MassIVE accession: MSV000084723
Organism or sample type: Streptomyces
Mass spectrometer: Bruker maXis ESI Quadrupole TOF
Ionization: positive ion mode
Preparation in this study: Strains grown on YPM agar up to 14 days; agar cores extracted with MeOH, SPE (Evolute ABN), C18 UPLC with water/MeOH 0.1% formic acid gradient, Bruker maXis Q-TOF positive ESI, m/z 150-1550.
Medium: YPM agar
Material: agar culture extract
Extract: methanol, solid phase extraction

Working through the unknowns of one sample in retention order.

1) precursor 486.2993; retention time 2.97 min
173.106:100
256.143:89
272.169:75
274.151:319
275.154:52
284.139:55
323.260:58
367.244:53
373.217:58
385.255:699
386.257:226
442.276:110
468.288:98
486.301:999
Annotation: Ranked ion formulas (unconfirmed): C24H44N3O5S+ 0.10.

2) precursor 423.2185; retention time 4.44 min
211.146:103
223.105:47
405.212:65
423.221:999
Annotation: Losses from the precursor: H2O to 405.212. Likely Bisucaberin, O=C1CCC(=O)N(O)CCCCCNC(=O)CCC(=O)N(O)CCCCCN1 (C18H32N4O6, [M+Na]+). Confidence 0.77.
Candidates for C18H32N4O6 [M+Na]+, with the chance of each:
Bisucaberin, O=C1CCC(=O)N(O)CCCCCNC(=O)CCC(=O)N(O)CCCCCN1: 0.77
something else: 0.23

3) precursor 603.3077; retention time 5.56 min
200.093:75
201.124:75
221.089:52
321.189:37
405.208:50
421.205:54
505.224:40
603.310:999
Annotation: Ion formula probably C27H44N6NaO8+. This ion alone may not settle the call. Confidence 0.53.

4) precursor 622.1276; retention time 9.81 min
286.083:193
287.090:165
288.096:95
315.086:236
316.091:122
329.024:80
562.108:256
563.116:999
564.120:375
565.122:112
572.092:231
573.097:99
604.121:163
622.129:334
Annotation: Losses from the precursor: H2O to 604.121, C2H4O2 to 562.108.

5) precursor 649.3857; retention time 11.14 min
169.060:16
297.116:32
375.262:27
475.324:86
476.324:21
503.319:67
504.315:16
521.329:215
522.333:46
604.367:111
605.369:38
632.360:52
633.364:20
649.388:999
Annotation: Losses from the precursor: NH3 to 632.360, CH3NO to 604.367. Ion C30H54N6NaO8+, likely [M+Na]+ of C30H54N6O8; structure open. Class: Polypeptides. This ion alone may not settle the call. Confidence 0.87.

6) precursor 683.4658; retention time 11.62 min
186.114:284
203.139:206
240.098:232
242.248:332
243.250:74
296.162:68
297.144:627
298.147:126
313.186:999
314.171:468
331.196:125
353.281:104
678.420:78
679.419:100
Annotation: Assigned ions: 242.248 C15H32NO+, 240.098 C10H14N3O4+, 203.139 C9H19N2O3+, 186.114 C9H16NO3+. Ion formula probably C34H63N6O8+. Confidence 0.61.
